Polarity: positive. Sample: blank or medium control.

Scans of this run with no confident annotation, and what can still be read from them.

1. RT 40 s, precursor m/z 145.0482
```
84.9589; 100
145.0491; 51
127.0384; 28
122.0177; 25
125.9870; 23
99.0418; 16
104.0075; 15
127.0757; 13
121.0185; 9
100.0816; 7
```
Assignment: Mass differences fit H2O to 127.0384, CH2O2 to 99.0418. No confident formula. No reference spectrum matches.

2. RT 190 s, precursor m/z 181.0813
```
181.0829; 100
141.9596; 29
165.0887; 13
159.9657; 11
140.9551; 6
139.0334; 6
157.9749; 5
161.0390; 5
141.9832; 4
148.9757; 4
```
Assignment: Mass differences fit C3H6 to 139.0334. No confident formula. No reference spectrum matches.

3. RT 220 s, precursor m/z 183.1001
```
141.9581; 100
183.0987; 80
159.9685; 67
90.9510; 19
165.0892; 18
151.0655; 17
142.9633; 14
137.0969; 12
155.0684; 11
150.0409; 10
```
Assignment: Mass differences fit H2O to 165.0892, C2H4 to 155.0684. No confident formula. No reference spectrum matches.

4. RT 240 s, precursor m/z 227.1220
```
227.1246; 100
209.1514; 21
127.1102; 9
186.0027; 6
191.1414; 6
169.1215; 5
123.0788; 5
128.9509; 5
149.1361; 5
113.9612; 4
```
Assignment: No confident formula. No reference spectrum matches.

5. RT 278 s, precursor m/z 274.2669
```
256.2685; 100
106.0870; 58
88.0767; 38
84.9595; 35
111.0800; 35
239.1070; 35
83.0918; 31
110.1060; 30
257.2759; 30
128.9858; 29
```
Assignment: No confident formula. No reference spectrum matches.

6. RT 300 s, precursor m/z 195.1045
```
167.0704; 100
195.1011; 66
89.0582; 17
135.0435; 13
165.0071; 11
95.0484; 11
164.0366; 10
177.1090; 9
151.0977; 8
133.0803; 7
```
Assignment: No confident formula. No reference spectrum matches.

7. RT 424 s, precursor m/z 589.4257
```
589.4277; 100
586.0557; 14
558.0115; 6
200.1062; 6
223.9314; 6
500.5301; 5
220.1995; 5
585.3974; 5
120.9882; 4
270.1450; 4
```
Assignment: Tentative composition C30H62NaO9+. This ion alone may not settle the call.

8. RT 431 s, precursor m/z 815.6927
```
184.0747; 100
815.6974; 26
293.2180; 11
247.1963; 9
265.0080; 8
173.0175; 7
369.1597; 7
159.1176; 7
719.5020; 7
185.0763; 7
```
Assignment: Tentatively the lipid SM 42:2;O2 (C47H93N2O6P, [M+H]+). What was isolated is the M+2 isotope of that ion.
